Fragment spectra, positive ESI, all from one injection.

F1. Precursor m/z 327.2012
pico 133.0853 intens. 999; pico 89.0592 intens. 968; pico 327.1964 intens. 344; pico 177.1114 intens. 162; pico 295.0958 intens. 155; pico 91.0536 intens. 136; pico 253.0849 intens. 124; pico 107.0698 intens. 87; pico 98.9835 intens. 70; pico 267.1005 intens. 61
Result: [M+H]+ of C14H30O8; probably heptaethylene glycol, OCCOCCOCCOCCOCCOCCOCCO or a near isomer. Estimated probability 0.83. Retention 3 s.
Peaks: 89.0592 C4H9O2+ | 91.0536 C7H7+ | 107.0698 C4H11O3+ | 133.0853 C6H13O3+ loss of C8H18O5 | 177.1114 C8H17O4+ loss of C6H14O4 | 327.1964 C14H31O8+ precursor
Possible structures for C14H30O8 [M+H]+ (probability): 0.44 heptaethylene glycol, OCCOCCOCCOCCOCCOCCOCCO | 0.56 other

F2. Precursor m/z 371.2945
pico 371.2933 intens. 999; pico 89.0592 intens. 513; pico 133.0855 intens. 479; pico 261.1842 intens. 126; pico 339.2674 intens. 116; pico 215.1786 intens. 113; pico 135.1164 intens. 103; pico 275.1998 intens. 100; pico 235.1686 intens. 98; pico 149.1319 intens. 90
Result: [M+H-2H2O]+ of C25H42O4; probably Methyl Deoxycholate, COC(=O)CCC(C)C1CCC2C3CCC4CC(O)CCC4(C)C3CC(O)C12C or a near isomer. Likely class: Steroids and steroid derivatives. Estimated probability 0.74. Retention 3 s.
Peaks: 135.1164 C10H15+ | 149.1319 C11H17+ | 215.1786 C16H23+ loss of C9H16O2 | 235.1686 C15H23O2+ loss of C10H16 | 261.1842 C17H25O2+ loss of C8H14 | 275.1998 C18H27O2+ loss of C7H12 | 339.2674 C24H35O+ loss of CH4O | 371.2933 C25H39O2+ precursor
Possible structures for C25H42O4 [M+H-2H2O]+ (probability): 0.12 Methyl Deoxycholate, COC(=O)CCC(C)C1CCC2C3CCC4CC(O)CCC4(C)C3CC(O)C12C | 0.04 COC(=O)CCC(C)C1CCC2C3C(O)CC4CC(O)CCC4(C)C3CCC12C | 0.84 other

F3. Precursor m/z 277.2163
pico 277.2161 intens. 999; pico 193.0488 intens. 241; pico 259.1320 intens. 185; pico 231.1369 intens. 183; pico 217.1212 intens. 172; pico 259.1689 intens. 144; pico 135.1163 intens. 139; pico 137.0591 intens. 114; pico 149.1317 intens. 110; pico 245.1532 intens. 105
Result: Composition C18H29O2+; not identified further. Retention 12 s.

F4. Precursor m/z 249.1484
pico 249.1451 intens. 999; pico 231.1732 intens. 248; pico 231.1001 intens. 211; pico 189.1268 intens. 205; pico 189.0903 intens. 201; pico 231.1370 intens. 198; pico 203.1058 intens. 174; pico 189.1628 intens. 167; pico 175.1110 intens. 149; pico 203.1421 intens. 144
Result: Precursor loses H2O to 231.1370, CH2O2 to 203.1421, C2H6O to 203.1058, C2H4O2 to 189.1268. No confident formula. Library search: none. Retention 21 s.

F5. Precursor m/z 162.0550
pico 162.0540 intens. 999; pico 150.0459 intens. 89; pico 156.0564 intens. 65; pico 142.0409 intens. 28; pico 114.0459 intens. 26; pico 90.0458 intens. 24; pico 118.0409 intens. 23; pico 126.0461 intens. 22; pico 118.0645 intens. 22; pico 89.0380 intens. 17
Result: Composition C9H8NO2+; not identified further. Retention 22 s.

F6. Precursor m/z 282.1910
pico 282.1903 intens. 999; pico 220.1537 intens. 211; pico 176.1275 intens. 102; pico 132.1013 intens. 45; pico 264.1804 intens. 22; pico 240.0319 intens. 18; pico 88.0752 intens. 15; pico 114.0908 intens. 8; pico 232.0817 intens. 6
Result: Tentatively 2-[2-[bis[2-(2-hydroxyethoxy)ethyl]amino]ethoxy]ethanol, OCCOCCN(CCOCCO)CCOCCO (C12H27NO6, [M+H]+). Estimated probability 0.59. Retention 39 s.
Peaks: 88.0752 C4H10NO+ loss of C8H18O5 | 114.0908 C6H12NO+ loss of C6H16O5 | 132.1013 C6H14NO2+ loss of C6H14O4 | 176.1275 C8H18NO3+ loss of C4H10O3 | 220.1537 C10H22NO4+ loss of C2H6O2 | 282.1903 C12H28NO6+ precursor
Possible structures for C12H27NO6 [M+H]+ (probability): 0.59 2-[2-[bis[2-(2-hydroxyethoxy)ethyl]amino]ethoxy]ethanol, OCCOCCN(CCOCCO)CCOCCO | 0.06 1-[1-[bis[1-(1-hydroxyethoxy)ethyl]amino]ethoxy]ethanol, CC(O)OC(C)N(C(C)OC(C)O)C(C)OC(C)O | 0.35 other

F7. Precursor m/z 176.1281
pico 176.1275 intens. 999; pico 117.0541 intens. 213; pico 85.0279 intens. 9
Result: Likely formula C8H18NO3 ([M]+, ion C8H18NO3+). Estimated probability 0.82. Retention 48 s.
Peaks: 85.0279 C4H5O2+ loss of C4H13NO | 117.0541 C5H9O3+ loss of C3H9N | 176.1275 C8H18NO3+ precursor
Possible structures for C8H18NO3 [M]+ (probability): 0.49 [(2R)-2-hydroxy-4-methoxy-4-oxobutyl]-trimethylazanium, COC(=O)CC(O)C[N+](C)(C)C | 0.51 other

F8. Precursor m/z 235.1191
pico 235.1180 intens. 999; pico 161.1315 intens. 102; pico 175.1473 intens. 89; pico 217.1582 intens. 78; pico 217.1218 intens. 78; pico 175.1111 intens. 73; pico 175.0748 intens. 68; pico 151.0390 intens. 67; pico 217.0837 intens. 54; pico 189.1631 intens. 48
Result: By mass alone: 161.1315 C12H17+. No confident formula. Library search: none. Retention 50 s.

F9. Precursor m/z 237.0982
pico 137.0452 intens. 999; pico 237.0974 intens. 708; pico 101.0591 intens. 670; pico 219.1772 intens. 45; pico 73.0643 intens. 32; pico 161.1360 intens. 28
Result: Likely Didanosine, O=c1nc[nH]c2c1ncn2C1CCC(CO)O1 (C10H12N4O3, [M+H]+). Estimated probability 0.72. Retention 73 s.
Peaks: 101.0591 C5H9O2+ from *C1CCC(CO)O1 | 137.0452 C5H5N4O+ from *n1cnc2c(=O)nc[nH]c21 | 237.0974 C10H13N4O3+ precursor
Possible structures for C10H12N4O3 [M+H]+ (probability): 0.72 Didanosine, O=c1nc[nH]c2c1ncn2C1CCC(CO)O1 | 0.05 CC1OC(n2ncc3c(=O)[nH]cnc32)CC1O | 0.03 O=c1[nH]ncc2c1ncn2C1CCC(CO)O1 | 0.20 other

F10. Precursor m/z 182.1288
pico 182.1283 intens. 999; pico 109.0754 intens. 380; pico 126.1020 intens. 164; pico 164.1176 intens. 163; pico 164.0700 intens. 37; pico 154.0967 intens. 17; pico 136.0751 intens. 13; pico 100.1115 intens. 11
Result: Best ion formula, uncertain: C9H16N3O+. The call may need more than this one scan. Estimated probability 0.74. Retention 73 s.
Peaks: 109.0754 C6H9N2+ loss of C3H7NO | 126.1020 C6H12N3+ loss of C3H4O | 154.0967 C7H12N3O+ loss of C2H4 | 164.1176 C9H14N3+ loss of H2O | 182.1283 C9H16N3O+ precursor

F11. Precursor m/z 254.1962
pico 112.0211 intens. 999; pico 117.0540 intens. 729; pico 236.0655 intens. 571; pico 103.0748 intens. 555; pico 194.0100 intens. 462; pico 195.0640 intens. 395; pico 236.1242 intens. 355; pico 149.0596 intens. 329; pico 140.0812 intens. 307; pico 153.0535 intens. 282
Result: Best ion formula, uncertain: C11H28NO5+. This scan alone may not settle the call. Retention 75 s.

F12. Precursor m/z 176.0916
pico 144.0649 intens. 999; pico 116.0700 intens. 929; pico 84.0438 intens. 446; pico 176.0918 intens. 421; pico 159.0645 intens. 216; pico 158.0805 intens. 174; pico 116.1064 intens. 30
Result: Tentatively dimethyl 2-aminopentanedioate, COC(=O)CCC(N)C(=O)OC (C7H13NO4, [M+H]+). Likely class: Carboxylic acids and derivatives. Estimated probability 0.69. Retention 78 s.
Peaks: 84.0438 C4H6NO+ loss of C3H8O3 | 116.0700 C5H10NO2+ loss of C2H4O2 | 144.0649 C6H10NO3+ loss of CH4O | 158.0805 C7H12NO3+ loss of H2O | 159.0645 C7H11O4+ loss of NH3 | 176.0918 C7H14NO4+ precursor
Possible structures for C7H13NO4 [M+H]+ (probability): 0.69 dimethyl 2-aminopentanedioate, COC(=O)CCC(N)C(=O)OC | 0.31 other

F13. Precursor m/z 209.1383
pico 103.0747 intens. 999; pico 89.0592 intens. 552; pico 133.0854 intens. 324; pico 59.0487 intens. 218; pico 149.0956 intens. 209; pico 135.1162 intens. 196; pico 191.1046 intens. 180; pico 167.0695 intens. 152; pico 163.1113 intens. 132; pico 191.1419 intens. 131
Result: By mass alone: 133.0854 C6H13O3+, 103.0747 C5H11O2+, 89.0592 C4H9O2+, 59.0487 C3H7O+. Candidate ion formulas, none certain: C9H21O5+ (score 0.37, explains 41%). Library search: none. Retention 84 s.

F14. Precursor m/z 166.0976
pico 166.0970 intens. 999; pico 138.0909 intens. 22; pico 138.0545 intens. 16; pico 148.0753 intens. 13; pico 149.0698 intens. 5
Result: Likely formula C8H11N3O ([M+H]+, ion C8H12N3O+). Retention 86 s.

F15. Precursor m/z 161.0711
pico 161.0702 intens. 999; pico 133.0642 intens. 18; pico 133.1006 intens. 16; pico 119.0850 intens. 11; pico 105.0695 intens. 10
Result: Best ion formula, uncertain: C9H9N2O+. The call may need more than this one scan. Retention 86 s.

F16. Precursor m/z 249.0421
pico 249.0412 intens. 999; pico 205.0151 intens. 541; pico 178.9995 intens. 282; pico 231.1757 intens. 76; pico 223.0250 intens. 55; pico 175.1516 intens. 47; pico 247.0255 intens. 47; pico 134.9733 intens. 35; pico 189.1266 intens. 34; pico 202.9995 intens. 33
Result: Reads as iron adduct ion (FeC8H17O5+). Estimated probability 0.78. Retention 96 s.

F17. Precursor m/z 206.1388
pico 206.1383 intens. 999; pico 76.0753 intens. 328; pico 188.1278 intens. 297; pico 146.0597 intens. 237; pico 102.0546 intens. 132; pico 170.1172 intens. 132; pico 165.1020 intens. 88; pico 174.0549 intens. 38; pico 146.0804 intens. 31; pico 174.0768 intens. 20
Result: Likely Dexpanthenol, CC(C)(CO)C(O)C(=O)NCCCO (C9H19NO4, [M+H]+). Estimated probability 0.80. Retention 98 s.
Peaks: 76.0753 C3H10NO+ loss of C6H10O3 | 102.0546 C4H8NO2+ from *C(=O)NCCCO | 146.0804 C6H12NO3+ from *NC(=O)C(O)C(C)(C)CO | 170.1172 C9H16NO2+ loss of 2 H2O | 188.1278 C9H18NO3+ loss of H2O | 206.1383 C9H20NO4+ precursor
Possible structures for C9H19NO4 [M+H]+ (probability): 0.80 Dexpanthenol, CC(C)(CO)C(O)C(=O)NCCCO | 0.20 other

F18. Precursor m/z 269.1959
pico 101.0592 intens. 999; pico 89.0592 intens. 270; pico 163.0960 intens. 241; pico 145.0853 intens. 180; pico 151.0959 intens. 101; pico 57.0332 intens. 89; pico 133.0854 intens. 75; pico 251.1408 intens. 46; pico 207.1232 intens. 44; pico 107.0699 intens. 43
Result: By mass alone: 151.0959 C6H15O4+, 57.0332 C3H5O+. No confident formula. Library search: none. Retention 110 s.

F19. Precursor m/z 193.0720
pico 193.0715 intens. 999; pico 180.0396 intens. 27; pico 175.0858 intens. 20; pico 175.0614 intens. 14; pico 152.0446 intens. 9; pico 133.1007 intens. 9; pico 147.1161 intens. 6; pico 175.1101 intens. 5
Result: Best ion formula, uncertain: C8H9N4O2+. The call may need more than this one scan. Retention 130 s.

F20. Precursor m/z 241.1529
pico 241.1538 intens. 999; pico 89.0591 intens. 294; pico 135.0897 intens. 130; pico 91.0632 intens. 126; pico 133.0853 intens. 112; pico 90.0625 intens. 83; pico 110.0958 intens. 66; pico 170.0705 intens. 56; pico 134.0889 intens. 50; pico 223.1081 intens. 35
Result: Likely formula C12H20N2O3 ([M+H]+, ion C12H21N2O3+). Estimated probability 0.76. Retention 133 s.
Peaks: 110.0958 C7H12N+ loss of C5H9NO3 | 241.1538 C12H21N2O3+ precursor

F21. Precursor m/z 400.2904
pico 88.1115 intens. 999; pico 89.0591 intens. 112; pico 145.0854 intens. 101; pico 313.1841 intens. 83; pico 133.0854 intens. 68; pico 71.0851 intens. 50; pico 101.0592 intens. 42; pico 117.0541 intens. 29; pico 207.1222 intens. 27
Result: By mass alone: 145.0854 C7H13O3+, 133.0854 C6H13O3+, 89.0591 C4H9O2+, 88.1115 C5H14N+, 71.0851 C5H11+. No confident formula. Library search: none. Retention 146 s.

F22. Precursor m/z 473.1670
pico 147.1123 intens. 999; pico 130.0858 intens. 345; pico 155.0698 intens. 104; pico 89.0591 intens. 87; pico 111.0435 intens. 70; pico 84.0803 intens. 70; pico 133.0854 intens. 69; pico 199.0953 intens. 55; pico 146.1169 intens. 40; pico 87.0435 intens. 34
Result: By mass alone: 155.0698 C8H11O3+, 147.1123 C6H15N2O2+, 133.0854 C6H13O3+, 130.0858 C6H12NO2+, 111.0435 C6H7O2+, 89.0591 C4H9O2+, 84.0803 C5H10N+. Candidate ion formulas, none certain: C22H25N4O8+ (score 0.31, explains 100%). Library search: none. Retention 176 s.

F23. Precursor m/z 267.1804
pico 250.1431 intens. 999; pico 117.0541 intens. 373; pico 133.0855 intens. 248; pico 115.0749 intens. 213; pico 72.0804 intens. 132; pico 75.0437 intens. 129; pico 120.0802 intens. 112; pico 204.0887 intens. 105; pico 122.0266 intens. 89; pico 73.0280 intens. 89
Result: By mass alone: 133.0855 C6H13O3+, 120.0802 C8H10N+, 75.0437 C3H7O2+, 72.0804 C4H10N+. No confident formula. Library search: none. Retention 185 s.

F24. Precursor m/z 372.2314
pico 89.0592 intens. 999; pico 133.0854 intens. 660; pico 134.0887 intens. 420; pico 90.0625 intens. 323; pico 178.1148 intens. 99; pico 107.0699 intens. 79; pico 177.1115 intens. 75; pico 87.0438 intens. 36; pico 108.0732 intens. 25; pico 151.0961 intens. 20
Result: Tentatively Octaethylene glycol, OCCOCCOCCOCCOCCOCCOCCOCCO (C16H34O9, [M+H]+). The selected precursor is its M+1 isotope peak. Estimated probability 0.58. Retention 193 s.

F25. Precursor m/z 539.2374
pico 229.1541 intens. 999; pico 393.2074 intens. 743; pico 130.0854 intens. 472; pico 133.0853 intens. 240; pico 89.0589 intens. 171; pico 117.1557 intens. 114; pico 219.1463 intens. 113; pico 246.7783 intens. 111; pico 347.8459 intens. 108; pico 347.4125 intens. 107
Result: By mass alone: 133.0853 C6H13O3+, 130.0854 C6H12NO2+, 89.0589 C4H9O2+. No confident formula. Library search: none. Retention 201 s.

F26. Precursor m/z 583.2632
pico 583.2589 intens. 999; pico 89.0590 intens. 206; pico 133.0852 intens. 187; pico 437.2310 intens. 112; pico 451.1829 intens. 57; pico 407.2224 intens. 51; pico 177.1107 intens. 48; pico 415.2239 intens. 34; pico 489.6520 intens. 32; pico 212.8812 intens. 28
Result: By mass alone: 133.0852 C6H13O3+, 89.0590 C4H9O2+. Candidate ion formulas, none certain: C29H40N2NaO9+ (score 0.14, explains 62%). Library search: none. Retention 212 s.

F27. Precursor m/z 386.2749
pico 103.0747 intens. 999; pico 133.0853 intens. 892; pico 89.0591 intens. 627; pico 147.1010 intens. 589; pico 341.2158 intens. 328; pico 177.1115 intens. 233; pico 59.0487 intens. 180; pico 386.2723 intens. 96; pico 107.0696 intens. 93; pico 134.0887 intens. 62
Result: Best ion formula, uncertain: C17H40NO8+. Estimated probability 0.59. Retention 216 s.
Peaks: 59.0487 C3H7O+ | 89.0591 C4H9O2+ | 103.0747 C5H11O2+ | 107.0696 C4H11O3+ | 133.0853 C6H13O3+ | 147.1010 C7H15O3+ | 177.1115 C8H17O4+ | 341.2158 C15H33O8+ loss of C2H7N | 386.2723 C17H40NO8+ precursor

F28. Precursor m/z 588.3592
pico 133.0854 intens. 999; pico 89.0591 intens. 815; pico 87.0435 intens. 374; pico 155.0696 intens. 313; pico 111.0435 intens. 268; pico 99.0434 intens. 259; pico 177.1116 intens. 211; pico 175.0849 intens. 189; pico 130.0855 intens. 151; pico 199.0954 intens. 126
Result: Likely formula C26H50O13 ([M+NH4]+, ion C26H54NO13+). Estimated probability 0.84. Retention 228 s.
Peaks: 87.0435 C4H7O2+ | 89.0591 C4H9O2+ | 99.0434 C5H7O2+ | 111.0435 C6H7O2+ | 133.0854 C6H13O3+ | 155.0696 C8H11O3+ | 177.1116 C8H17O4+ | 199.0954 C10H15O4+

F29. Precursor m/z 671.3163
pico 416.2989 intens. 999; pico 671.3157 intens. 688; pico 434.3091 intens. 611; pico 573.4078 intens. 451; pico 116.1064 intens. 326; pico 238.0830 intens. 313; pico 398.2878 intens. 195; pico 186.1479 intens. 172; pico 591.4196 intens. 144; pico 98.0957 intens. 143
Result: By mass alone: 116.1064 C6H14NO+, 98.0957 C6H12N+. No confident formula. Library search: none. Retention 233 s.

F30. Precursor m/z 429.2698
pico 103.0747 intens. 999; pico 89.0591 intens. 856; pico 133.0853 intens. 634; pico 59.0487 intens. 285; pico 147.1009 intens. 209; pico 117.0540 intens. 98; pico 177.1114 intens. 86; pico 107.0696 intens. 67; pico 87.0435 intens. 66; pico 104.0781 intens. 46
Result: Likely nonaethylene glycol monomethyl ether, COCCOCCOCCOCCOCCOCCOCCOCCOCCO (C19H40O10, [M+H]+). Likely class: Organooxygen compounds. Estimated probability 0.75. Retention 243 s.
Peaks: 59.0487 C3H7O+ | 87.0435 C4H7O2+ | 89.0591 C4H9O2+ | 103.0747 C5H11O2+ from *CCOCCOC | 107.0696 C4H11O3+ from *OCCOCCO | 117.0540 C5H9O3+ | 133.0853 C6H13O3+ | 147.1009 C7H15O3+ from *CCOCCOCCOC | 177.1114 C8H17O4+
Possible structures for C19H40O10 [M+H]+ (probability): 0.75 nonaethylene glycol monomethyl ether, COCCOCCOCCOCCOCCOCCOCCOCCOCCO | 0.25 other

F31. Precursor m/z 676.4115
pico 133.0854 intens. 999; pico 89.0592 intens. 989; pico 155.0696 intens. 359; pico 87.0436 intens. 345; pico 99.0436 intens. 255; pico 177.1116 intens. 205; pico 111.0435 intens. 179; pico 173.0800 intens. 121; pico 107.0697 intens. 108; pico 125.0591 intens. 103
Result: Best ion formula, uncertain: C30H62NO15+. Estimated probability 0.59. Retention 246 s.
Peaks: 87.0436 C4H7O2+ | 89.0592 C4H9O2+ | 99.0436 C5H7O2+ | 107.0697 C4H11O3+ | 111.0435 C6H7O2+ | 125.0591 C7H9O2+ | 133.0854 C6H13O3+ | 155.0696 C8H11O3+ | 173.0800 C8H13O4+ | 177.1116 C8H17O4+
Possible structures for C30H58O15 [M+NH4]+ (probability): 0.12 CCOCCOCCOCCOCCOCCOC1COC2C(OCCOCCOCCOCCOCCOCCO)COC12 (in silico) | 0.88 other

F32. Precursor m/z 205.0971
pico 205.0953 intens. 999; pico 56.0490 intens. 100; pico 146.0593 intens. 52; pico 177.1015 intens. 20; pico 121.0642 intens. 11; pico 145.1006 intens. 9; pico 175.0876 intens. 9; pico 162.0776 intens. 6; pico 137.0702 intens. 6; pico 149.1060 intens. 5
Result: Likely 4-hydroxyantipyrine, Cc1c(O)c(=O)n(-c2ccccc2)n1C (C11H12N2O2, [M+H]+). Estimated probability 0.72. Retention 252 s.
Peaks: 56.0490 C3H6N+ loss of C8H7NO2 | 121.0642 C8H9O+ loss of C3H4N2O | 137.0702 C7H9N2O+ loss of C4H4O | 146.0593 C9H8NO+ loss of C2H5NO | 149.1060 C9H13N2+ loss of C2O2 | 177.1015 C10H13N2O+ loss of CO | 205.0953 C11H13N2O2+ precursor
Possible structures for C11H12N2O2 [M+H]+ (probability): 0.84 4-hydroxyantipyrine, Cc1c(O)c(=O)n(-c2ccccc2)n1C | 0.16 other

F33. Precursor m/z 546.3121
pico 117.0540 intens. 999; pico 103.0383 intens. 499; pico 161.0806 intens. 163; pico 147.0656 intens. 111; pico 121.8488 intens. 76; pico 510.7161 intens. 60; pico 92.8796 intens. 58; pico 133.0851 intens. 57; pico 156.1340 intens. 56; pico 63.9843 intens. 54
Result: Likely formula C23H44O13 ([M+NH4]+, ion C23H48NO13+). This scan alone may not settle the call. Estimated probability 0.88. Retention 262 s.
Peaks: 103.0383 C4H7O3+ | 117.0540 C5H9O3+ | 133.0851 C6H13O3+ | 161.0806 C7H13O4+
Possible structures for C23H44O13 [M+NH4]+ (probability): 0.30 COC(=O)CCOCCOCCOCCOCCOCCOCCOCCOCCOCC(=O)OC | 0.08 COC(=O)CCOCCOCCOCCOCCOCCOCCOCCOCCOCCC(=O)O | 0.04 COC(=O)COCCOCCOCCOCCOCCOCCOCCOCCOCCOC(C)=O | 0.03 O=CCOCCOCCOCCOCCOCCOCCOCCOCCOCCOCCC(=O)O | 0.55 other

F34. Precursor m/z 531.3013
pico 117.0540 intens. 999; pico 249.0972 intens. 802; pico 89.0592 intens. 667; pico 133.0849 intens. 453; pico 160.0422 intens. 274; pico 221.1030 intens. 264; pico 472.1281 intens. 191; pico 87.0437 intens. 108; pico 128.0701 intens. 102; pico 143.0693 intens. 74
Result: Likely formula C23H46O13 ([M+H]+, ion C23H47O13+). Estimated probability 0.75. Retention 270 s.
Peaks: 87.0437 C4H7O2+ | 89.0592 C4H9O2+ | 117.0540 C5H9O3+ | 133.0849 C6H13O3+ | 143.0693 C7H11O3+
Possible structures for C23H46O13 [M+H]+ (probability): 0.34 O=C(O)CCOCCOCCOCCOCCOCCOCCOCCOCCOCCOCCO | 0.05 CC(OCCOCCOCCOCCOCCOCCOCCOCCOCCOCCO)C(=O)O | 0.61 other

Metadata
Source given for the study: environmental samples
MS platform: LTQ Orbitrap Elite
Study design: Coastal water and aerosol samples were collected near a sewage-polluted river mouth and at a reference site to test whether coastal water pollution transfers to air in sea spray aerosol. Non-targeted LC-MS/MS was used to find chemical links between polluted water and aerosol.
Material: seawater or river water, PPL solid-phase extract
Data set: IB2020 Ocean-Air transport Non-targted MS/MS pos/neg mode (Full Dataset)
